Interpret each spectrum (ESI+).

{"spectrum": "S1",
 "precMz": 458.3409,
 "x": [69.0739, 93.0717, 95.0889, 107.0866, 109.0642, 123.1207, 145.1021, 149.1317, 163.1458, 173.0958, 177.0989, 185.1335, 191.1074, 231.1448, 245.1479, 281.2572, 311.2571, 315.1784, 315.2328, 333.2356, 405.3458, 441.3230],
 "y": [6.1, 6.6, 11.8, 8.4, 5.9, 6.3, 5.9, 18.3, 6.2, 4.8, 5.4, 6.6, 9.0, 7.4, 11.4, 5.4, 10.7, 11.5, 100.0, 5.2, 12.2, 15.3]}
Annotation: Candidate ion formulas, none certain: C25H49NO4P+, score 0.15. By mass alone: 149.1317 C11H17+, 145.1021 C11H13+. Retention 8.6 min.

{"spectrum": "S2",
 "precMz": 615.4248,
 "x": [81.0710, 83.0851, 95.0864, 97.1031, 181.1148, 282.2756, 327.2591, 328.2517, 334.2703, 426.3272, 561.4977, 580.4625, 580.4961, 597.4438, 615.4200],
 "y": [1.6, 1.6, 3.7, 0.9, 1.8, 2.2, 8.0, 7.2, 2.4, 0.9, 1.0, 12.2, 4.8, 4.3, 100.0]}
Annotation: Best ion formula, uncertain: C32H64KO8+. Another ion of the same compound would help confirm this. Retention 8.9 min.

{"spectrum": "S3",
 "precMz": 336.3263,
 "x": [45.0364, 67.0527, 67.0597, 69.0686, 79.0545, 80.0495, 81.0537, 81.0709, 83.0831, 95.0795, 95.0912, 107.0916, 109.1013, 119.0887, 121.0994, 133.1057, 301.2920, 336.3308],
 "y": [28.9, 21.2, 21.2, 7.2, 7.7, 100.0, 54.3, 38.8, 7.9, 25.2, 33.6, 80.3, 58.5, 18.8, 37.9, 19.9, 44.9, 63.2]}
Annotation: Best ion formula, uncertain: C22H42NO+. Retention 8.7 min.

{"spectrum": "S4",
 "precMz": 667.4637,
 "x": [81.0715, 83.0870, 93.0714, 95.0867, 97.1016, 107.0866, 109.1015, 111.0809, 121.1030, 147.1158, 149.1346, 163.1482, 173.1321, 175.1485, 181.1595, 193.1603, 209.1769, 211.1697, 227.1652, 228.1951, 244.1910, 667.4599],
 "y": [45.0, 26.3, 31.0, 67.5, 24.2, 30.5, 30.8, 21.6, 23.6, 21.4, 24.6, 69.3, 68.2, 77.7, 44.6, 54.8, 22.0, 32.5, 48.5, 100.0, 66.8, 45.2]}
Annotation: By mass alone: 173.1321 C13H17+, 163.1482 C12H19+, 111.0809 C7H11O+, 109.1015 C8H13+, 97.1016 C7H13+. Retention 9.0 min.

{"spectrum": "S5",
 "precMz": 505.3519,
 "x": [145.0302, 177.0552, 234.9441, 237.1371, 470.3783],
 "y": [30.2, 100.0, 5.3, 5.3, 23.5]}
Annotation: Ion C30H49O6+, likely [M+H]+ of C30H48O6; structure open. Class: Cinnamic acids and derivatives. A better scan would help confirm this. (p = 0.93). Retention 9.0 min.
Ranked candidates: COc1cc(C=CC(=O)OCCCCCCCCCCCCCCCCCCCC(=O)O)ccc1O as [M+H]+ (in silico) 18%; CCCCCCCCCCCCCCCCC(O)C(O)C(O)COC(=O)C=Cc1ccc(O)c(OC)c1 as [M+H-H2O]+ 3%; something else 79%
Assigned peaks: m/z 177.0552 C10H9O3+

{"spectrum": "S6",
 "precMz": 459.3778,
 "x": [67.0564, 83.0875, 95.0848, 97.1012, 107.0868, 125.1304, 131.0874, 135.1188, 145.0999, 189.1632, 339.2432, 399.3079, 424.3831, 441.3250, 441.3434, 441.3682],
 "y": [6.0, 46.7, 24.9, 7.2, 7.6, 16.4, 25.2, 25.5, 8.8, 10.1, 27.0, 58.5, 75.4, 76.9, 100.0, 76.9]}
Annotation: Mass differences fit H2O to 441.3682. By mass alone: 97.1012 C7H13+, 95.0848 C7H11+. Retention 9.0 min.

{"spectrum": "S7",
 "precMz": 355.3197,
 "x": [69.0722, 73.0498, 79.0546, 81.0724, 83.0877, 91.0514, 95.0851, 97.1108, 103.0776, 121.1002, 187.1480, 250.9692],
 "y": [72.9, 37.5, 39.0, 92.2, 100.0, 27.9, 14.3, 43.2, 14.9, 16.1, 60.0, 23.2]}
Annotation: By mass alone: 95.0851 C7H11+, 79.0546 C6H7+. Retention 8.4 min.

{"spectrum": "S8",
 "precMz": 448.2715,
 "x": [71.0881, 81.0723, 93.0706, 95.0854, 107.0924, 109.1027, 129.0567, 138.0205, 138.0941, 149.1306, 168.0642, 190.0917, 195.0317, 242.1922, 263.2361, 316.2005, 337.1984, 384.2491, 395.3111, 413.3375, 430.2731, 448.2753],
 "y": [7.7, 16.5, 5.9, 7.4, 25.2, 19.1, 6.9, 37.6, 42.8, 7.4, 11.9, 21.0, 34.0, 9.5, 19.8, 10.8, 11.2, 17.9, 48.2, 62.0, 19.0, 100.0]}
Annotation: By mass alone: 95.0854 C7H11+, 93.0706 C7H9+. Retention 8.3 min.

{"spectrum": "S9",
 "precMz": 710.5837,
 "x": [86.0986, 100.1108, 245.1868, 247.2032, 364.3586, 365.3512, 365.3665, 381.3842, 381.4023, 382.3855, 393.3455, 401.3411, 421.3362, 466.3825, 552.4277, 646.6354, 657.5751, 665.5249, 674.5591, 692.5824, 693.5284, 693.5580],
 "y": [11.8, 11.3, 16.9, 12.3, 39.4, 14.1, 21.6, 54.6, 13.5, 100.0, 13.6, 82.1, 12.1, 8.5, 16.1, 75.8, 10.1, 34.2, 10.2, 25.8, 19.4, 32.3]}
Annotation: Mass differences fit NH3 to 693.5580, C2H7N to 665.5249. Retention 9.4 min.

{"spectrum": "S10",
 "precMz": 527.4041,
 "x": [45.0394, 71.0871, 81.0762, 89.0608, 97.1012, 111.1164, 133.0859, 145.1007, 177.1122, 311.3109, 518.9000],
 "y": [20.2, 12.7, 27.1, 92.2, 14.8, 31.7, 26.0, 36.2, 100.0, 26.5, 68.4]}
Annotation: By mass alone: 145.1007 C11H13+, 111.1164 C8H15+, 97.1012 C7H13+. Retention 9.5 min.

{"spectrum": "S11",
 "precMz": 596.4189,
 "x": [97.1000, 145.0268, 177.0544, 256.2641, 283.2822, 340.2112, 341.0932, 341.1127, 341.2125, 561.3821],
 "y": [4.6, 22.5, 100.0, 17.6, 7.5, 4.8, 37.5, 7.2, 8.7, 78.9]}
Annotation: Best ion formula, uncertain: C33H58NO8+. Another ion of the same compound would help confirm this. Retention 8.7 min.

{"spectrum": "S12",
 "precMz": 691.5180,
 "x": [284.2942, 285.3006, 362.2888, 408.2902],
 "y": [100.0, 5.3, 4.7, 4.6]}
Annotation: Candidate ion formulas, none certain: C39H71N4O4S+, score 0.09. Retention 9.3 min.

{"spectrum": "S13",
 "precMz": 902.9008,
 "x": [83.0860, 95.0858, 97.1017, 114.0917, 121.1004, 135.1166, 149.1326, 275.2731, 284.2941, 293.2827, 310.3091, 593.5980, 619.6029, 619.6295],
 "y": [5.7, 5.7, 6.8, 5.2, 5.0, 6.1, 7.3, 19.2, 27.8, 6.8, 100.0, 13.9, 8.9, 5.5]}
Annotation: By mass alone: 149.1326 C11H17+, 135.1166 C10H15+, 121.1004 C9H13+, 114.0917 C6H12NO+, 97.1017 C7H13+, 95.0858 C7H11+, 83.0860 C6H11+. Retention 9.4 min.

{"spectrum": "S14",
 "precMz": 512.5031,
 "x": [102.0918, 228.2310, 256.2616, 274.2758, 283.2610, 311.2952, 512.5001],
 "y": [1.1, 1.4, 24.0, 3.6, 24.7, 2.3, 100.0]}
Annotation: Best ion formula, uncertain: C32H66NO3+. This spectrum alone may not be enough to confirm it. Retention 9.0 min.

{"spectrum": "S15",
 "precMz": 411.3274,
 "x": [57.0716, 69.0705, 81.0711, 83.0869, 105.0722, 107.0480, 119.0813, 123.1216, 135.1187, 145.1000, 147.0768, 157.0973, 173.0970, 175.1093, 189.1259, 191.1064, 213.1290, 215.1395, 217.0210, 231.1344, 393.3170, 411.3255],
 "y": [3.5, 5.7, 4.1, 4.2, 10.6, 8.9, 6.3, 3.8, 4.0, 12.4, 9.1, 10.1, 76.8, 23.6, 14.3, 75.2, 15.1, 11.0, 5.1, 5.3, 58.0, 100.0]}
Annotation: Best ion formula, uncertain: C28H43O2+. A better scan would help confirm this. (p = 0.88). Retention 9.1 min.
Assigned peaks: m/z 69.0705 C5H9+; m/z 107.0480 C7H7O+; m/z 173.0970 C12H13O+; m/z 191.1064 C12H15O2+; m/z 393.3170 C28H41O+; m/z 411.3255 precursor

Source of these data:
Source given for the study: unidentified soil organisms
Instrument: TripleTOF 5600
Method: positive mode, TripleTOF 5600
Material: soil
Project: Nitrogen deposition soil samples
MassIVE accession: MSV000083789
